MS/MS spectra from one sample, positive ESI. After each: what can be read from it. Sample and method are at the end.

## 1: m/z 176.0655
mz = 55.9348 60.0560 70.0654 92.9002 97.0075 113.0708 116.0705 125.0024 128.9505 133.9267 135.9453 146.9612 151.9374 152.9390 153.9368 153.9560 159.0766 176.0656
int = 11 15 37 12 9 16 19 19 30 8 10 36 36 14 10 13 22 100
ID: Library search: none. Formula: undetermined. tR 31 s.

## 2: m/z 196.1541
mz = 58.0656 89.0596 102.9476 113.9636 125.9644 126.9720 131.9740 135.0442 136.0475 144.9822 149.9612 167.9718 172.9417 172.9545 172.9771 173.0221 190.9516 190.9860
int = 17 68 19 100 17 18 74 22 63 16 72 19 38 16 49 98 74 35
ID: Best ion formula, uncertain: C8H22NO4+. This spectrum alone may not be enough to confirm it. Much of the strong signal is not assigned to this ion. tR 36 s.

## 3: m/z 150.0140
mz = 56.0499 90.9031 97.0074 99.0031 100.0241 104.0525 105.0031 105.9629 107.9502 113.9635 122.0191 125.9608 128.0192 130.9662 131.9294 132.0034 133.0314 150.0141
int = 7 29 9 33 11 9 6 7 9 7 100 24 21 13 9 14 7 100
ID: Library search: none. Formula: undetermined. Losses from the precursor: H2O to 132.0034, CO to 122.0191. tR 39 s.

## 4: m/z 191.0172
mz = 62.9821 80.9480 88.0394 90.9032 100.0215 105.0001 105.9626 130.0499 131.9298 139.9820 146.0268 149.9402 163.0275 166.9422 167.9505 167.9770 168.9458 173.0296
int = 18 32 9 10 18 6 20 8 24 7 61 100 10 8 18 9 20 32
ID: Composition C5H4N4NaO3+; not identified further. This ion alone may not settle the call. tR 26 s.

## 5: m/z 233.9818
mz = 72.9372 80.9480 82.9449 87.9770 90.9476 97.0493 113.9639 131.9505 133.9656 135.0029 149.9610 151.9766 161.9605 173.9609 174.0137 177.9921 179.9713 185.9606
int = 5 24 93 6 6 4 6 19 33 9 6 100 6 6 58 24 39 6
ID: Likely inorganic or metal-containing ion. tR 26 s.

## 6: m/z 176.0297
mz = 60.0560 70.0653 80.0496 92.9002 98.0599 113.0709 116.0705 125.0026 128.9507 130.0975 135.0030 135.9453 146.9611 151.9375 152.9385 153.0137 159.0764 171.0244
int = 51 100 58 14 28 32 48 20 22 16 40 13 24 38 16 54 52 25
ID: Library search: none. Formula: undetermined. tR 26 s.

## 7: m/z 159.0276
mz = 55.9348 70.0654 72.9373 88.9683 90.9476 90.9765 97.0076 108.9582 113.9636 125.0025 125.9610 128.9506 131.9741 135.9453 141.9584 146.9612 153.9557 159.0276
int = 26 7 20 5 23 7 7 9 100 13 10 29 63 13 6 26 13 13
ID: Likely inorganic or metal-containing ion. tR 26 s.

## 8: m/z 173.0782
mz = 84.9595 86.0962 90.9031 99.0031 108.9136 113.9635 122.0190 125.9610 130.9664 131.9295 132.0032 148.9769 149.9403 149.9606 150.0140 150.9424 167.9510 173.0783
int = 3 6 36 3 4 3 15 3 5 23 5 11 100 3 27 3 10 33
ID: Likely inorganic or metal-containing ion. A better scan would help confirm this. tR 37 s.

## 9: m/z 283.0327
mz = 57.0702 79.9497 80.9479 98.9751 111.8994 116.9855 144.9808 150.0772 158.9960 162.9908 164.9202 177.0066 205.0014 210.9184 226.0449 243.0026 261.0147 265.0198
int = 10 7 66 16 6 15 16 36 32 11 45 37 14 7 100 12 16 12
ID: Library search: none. Formula: undetermined. tR 26 s.

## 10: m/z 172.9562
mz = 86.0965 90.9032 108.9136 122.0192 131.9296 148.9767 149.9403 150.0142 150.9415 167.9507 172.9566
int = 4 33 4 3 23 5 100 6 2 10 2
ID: Likely inorganic or metal-containing ion. tR 27 s.

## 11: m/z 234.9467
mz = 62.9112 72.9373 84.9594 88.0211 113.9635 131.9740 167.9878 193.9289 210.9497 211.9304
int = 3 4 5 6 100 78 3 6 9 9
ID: Likely inorganic or metal-containing ion. tR 39 s.

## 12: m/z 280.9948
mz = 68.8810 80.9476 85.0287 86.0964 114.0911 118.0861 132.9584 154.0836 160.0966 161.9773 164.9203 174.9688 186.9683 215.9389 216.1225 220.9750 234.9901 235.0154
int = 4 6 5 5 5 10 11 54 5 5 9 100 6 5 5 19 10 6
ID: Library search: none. Formula: undetermined. Losses from the precursor: CH2O2 to 234.9901, C2H4O2 to 220.9750. tR 30 s.

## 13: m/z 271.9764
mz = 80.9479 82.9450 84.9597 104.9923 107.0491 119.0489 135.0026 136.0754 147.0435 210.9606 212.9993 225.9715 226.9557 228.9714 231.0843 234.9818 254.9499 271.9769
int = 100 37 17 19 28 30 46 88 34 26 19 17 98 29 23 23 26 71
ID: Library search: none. Formula: undetermined. Losses from the precursor: NH3 to 254.9499, HNCO to 228.9714, CH3NO to 226.9557, CH2O2 to 225.9715. tR 28 s.

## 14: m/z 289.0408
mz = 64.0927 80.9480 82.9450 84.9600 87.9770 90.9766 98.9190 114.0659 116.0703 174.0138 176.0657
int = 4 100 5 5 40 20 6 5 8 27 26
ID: Likely inorganic or metal-containing ion. tR 28 s.

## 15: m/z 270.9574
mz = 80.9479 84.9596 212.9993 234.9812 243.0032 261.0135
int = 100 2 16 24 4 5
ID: Likely inorganic or metal-containing ion. tR 24 s.

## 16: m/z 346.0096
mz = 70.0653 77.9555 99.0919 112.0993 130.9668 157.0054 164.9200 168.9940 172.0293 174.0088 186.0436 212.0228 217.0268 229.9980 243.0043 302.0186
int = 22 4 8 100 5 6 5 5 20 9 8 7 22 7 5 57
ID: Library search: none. Formula: undetermined. tR 33 s.

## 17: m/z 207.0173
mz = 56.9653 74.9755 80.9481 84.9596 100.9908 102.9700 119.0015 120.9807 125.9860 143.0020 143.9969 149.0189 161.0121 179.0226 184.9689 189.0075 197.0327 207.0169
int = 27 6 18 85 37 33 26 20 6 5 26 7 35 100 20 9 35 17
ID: Reads as calcium adduct ion (CaC5H11O6+). tR 34 s.

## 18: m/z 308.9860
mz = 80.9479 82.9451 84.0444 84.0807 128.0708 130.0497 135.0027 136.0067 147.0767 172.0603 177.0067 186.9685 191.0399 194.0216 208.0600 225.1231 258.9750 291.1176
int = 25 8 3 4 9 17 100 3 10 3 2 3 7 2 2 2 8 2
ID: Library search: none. Formula: undetermined. tR 27 s.

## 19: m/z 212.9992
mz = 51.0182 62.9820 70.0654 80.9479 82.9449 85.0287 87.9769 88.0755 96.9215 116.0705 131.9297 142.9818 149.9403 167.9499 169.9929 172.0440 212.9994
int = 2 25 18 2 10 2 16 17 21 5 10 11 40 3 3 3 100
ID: Likely inorganic or metal-containing ion. tR 25 s.

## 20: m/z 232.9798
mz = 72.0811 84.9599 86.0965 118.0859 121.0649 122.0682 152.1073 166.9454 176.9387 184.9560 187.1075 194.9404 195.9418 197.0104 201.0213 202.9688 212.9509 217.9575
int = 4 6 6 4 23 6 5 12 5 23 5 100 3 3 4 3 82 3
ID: Likely inorganic or metal-containing ion. tR 36 s.

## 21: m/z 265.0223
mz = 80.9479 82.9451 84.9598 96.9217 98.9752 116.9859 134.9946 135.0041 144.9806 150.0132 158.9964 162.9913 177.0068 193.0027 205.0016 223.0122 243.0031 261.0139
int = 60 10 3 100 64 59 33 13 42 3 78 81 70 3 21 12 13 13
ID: Reads as calcium adduct ion (CaC7H13O8+). tR 24 s.

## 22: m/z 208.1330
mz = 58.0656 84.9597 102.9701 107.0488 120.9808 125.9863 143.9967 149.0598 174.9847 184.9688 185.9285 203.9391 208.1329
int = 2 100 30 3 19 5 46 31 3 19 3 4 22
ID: Best ion formula, uncertain: C12H18NO2+. Much of the strong signal is not assigned to this ion. tR 40 s.

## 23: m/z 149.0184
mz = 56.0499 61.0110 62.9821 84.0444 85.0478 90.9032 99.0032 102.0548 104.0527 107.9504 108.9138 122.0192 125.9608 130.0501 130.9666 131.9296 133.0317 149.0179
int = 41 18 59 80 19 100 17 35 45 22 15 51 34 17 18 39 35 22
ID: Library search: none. Formula: undetermined. tR 31 s.

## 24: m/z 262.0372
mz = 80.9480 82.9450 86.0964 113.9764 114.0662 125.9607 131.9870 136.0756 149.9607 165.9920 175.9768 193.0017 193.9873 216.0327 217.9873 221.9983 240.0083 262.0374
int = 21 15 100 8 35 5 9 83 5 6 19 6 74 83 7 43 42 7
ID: Best ion formula, uncertain: C9H12NO6S+. tR 31 s.
Candidates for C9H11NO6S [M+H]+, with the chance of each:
- tyrosine O-sulfate, NC(Cc1ccc(OS(=O)(=O)O)cc1)C(=O)O: 44%
- N-sulfotyrosine, O=C(O)C(Cc1ccc(O)cc1)NS(=O)(=O)O: 8%
- none of these: 48%
Annotated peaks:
- 136.0756 C8H10NO+
- 175.9768 C5H4O5S+•
- 216.0327 C8H10NO4S+ (loss of CH2O2)
- 262.0374 C9H12NO6S+ (precursor)

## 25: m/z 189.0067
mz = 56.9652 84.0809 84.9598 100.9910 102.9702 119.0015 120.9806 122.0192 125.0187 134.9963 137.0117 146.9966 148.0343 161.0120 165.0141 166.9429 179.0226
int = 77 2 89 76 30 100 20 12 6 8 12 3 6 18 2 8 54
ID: Reads as calcium adduct ion (CaC5H9O5+). tR 32 s.

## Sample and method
Sample origin: Homo sapiens
Mass spectrometer: Q Exactive
Dose: dilution factor 0.5
Extract: 80% ethanol
Material: serum (NIST SRM 1950)
Method: C18 Polar column, Q Exactive, LC-MS/MS
Title: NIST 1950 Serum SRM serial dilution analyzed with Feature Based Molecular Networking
